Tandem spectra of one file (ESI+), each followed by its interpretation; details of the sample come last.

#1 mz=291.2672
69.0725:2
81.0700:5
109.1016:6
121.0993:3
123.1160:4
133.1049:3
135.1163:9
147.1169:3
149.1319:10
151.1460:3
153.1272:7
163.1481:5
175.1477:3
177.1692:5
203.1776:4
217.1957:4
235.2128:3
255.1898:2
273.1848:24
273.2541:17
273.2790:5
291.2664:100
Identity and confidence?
Ion formula probably C20H35O+. This scan alone may not settle the call. tR 16.9 min.

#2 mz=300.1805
123.1170:47 = C9H15+ (loss of C6H11NO5)
168.1382:100 = C10H18NO+ (loss of C5H8O4)
238.9579:4
265.1630:5
282.2040:8
300.1845:5 = C15H26NO5+ precursor
What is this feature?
Ion formula probably C15H26NO5+. tR 16.9 min.

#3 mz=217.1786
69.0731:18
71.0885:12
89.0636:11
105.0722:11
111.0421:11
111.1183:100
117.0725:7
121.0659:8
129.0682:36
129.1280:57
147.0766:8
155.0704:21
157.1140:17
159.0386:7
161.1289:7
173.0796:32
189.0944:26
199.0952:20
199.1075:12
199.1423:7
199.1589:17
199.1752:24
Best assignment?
Likely formula C12H24O3 ([M+H]+, ion C12H25O3+). tR 17.0 min.

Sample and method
Instrument: TripleTOF 5600
Material: culture medium
Method: TripleTOF 5600+ positive, Phenyl-Hexyl nanoLC
Treatment: 1 M NaCl (optimal)
Run type: medium control
Dataset: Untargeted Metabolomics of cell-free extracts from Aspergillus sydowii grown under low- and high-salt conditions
